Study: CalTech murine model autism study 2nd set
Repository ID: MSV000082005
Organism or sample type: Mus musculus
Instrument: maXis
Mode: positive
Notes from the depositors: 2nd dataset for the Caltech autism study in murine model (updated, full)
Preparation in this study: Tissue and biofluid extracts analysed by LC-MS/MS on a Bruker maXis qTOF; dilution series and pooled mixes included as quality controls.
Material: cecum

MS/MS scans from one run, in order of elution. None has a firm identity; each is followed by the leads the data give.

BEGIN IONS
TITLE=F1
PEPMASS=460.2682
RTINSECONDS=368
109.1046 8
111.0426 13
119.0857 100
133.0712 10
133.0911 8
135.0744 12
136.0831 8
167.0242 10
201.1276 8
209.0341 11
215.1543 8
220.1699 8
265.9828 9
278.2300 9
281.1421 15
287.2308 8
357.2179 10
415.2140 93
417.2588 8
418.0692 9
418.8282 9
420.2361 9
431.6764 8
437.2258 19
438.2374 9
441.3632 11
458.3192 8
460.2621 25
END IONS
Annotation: Best ion formula, uncertain: C26H38NO6+. This scan alone may not settle the call. (p = 0.72).
Peak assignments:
119.0857 C9H11+
201.1276 C14H17O+
220.1699 C14H22NO+
281.1421 C18H19NO2+•
415.2140 C24H31O6+ (C2H7N lost)
420.2361 C23H34NO6+ (C3H4 lost)

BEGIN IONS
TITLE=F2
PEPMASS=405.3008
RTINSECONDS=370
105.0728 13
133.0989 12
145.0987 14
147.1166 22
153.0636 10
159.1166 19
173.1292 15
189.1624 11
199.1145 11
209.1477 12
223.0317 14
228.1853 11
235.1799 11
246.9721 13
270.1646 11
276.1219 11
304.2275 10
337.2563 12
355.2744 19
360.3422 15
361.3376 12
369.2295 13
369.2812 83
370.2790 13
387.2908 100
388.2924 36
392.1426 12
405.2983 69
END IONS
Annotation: Composition C25H41O4+; not identified further.

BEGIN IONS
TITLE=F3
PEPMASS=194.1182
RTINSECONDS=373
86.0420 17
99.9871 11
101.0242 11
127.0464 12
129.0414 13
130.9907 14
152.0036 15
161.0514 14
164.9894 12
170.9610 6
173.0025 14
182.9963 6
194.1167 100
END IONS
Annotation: Best ion formula, uncertain: C11H16NO2+. This scan alone may not settle the call. Some main peaks are unassigned, so the spectrum may be mixed.

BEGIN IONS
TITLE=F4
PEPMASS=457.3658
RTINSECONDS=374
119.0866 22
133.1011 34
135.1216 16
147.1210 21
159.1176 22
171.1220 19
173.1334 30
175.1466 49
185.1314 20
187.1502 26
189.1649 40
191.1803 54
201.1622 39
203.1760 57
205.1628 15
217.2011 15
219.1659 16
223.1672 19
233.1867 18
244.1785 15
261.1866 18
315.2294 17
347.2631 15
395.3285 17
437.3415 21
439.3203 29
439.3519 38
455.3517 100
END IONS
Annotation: Best ion formula, uncertain: C30H49O3+.

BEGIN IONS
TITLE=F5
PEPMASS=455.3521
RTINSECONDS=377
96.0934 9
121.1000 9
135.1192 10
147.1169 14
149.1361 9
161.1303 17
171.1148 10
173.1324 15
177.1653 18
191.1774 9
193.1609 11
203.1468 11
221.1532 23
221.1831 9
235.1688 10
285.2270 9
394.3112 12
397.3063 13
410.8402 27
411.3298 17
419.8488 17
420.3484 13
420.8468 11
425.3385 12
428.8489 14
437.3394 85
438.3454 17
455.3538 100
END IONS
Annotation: Composition C30H47O3+; not identified further.

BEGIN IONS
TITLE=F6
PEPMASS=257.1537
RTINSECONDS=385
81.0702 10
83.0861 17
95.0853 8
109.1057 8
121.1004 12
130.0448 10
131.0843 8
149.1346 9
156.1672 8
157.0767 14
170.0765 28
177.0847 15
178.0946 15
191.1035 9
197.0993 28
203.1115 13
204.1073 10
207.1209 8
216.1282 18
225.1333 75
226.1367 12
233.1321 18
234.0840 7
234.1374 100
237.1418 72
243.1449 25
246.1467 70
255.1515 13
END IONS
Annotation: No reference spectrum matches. No confident formula. By mass alone: 95.0853 C7H11+, 83.0861 C6H11+, 81.0702 C6H9+.

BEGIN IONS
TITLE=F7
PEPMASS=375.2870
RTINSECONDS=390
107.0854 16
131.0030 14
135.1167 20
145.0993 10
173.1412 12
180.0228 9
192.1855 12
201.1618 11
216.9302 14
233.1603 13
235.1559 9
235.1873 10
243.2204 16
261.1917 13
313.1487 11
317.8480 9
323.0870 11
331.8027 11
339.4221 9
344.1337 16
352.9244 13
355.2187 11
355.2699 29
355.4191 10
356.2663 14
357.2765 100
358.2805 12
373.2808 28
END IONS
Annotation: Composition C24H39O3+; not identified further. This scan alone may not settle the call. Some main peaks are unassigned, so the spectrum may be mixed.

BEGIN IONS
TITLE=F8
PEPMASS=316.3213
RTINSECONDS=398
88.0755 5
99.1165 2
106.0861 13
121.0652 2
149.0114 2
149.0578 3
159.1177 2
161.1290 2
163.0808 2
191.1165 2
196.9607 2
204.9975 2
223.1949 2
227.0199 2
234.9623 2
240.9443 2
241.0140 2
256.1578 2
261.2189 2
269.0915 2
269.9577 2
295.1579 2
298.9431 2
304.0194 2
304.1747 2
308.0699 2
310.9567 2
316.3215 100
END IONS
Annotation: Best ion formula, uncertain: C19H42NO2+.

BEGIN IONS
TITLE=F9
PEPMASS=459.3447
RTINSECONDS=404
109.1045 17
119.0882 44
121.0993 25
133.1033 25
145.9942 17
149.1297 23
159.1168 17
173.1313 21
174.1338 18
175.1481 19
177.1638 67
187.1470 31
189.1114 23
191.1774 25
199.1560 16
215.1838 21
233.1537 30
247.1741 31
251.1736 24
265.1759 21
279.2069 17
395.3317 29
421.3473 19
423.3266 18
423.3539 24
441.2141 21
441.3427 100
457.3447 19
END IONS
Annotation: Composition C29H47O4+; not identified further. This scan alone may not settle the call. Some main peaks are unassigned, so the spectrum may be mixed.

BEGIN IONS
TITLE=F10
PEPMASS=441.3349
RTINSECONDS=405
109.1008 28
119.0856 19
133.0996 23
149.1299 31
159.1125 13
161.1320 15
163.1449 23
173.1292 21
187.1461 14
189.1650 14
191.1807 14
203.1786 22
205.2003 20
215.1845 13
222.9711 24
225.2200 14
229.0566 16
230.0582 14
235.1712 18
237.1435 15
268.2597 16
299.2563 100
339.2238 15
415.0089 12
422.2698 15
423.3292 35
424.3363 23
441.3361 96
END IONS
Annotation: Best ion formula, uncertain: C29H45O3+.

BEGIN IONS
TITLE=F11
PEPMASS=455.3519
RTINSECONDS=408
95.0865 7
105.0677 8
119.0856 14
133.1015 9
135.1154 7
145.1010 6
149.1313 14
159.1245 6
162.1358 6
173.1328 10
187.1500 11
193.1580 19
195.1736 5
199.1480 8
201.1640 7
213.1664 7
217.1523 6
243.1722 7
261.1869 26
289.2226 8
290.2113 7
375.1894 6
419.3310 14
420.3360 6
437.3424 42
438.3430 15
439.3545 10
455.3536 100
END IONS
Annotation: Composition C30H47O3+; not identified further.

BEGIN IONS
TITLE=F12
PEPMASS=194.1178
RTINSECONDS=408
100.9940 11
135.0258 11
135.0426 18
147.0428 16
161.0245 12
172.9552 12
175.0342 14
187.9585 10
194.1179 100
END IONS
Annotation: Best ion formula, uncertain: C11H16NO2+.

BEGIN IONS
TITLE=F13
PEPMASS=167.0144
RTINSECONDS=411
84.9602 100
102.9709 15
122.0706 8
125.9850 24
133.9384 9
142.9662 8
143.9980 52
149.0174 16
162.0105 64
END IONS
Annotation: Likely manganese adduct ion: MnC6H10NO+. (p = 0.63)

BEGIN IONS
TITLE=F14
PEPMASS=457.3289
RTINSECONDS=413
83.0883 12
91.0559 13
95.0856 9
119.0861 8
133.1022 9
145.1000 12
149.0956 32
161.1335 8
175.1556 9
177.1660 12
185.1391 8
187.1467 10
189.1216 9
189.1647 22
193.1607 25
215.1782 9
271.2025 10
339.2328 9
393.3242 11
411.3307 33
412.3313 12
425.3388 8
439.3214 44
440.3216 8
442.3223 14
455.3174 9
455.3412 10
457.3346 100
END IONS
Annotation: Best ion formula, uncertain: C29H45O4+. This scan alone may not settle the call.

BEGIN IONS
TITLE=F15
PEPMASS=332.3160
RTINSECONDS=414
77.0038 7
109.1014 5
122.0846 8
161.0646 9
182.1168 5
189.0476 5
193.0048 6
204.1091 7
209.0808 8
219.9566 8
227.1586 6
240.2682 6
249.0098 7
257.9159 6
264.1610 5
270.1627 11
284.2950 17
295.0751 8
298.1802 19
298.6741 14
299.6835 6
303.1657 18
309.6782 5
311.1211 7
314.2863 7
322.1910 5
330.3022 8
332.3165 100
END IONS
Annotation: Best ion formula, uncertain: C19H42NO3+. This scan alone may not settle the call.

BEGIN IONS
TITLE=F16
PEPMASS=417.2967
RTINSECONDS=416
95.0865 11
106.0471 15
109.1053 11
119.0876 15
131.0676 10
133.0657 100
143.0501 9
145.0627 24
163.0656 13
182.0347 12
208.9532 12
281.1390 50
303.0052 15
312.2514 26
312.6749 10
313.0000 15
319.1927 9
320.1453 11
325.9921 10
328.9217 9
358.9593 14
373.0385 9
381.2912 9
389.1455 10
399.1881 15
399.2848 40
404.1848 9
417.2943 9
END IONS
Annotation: Composition C21H41N2O6+; not identified further. This scan alone may not settle the call. Some main peaks are unassigned, so the spectrum may be mixed.

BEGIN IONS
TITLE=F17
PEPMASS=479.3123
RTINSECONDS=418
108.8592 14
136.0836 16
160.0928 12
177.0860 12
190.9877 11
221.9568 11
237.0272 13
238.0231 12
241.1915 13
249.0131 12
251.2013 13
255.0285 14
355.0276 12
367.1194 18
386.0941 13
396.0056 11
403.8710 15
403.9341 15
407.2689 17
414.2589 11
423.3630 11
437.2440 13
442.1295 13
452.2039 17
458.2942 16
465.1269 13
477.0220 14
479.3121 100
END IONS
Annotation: Best ion formula, uncertain: C26H43N2O6+. This scan alone may not settle the call. Some main peaks are unassigned, so the spectrum may be mixed.

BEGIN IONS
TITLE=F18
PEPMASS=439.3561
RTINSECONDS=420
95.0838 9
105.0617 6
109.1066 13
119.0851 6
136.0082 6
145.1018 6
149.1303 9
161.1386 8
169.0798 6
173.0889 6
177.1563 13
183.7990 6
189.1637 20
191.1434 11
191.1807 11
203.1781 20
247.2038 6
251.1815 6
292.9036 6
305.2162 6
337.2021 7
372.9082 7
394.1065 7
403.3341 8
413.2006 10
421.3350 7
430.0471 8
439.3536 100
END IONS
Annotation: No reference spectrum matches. No confident formula. Losses from the precursor: 2 H2O to 403.3341. By mass alone: 145.1018 C11H13+.

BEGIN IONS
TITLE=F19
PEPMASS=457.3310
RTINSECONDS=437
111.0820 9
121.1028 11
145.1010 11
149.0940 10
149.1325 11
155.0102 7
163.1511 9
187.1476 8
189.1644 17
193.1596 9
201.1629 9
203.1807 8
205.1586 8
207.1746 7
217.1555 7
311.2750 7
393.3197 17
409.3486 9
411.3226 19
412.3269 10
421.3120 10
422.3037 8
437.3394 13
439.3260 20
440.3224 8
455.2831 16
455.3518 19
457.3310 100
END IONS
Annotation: Best ion formula, uncertain: C29H45O4+. This scan alone may not settle the call.
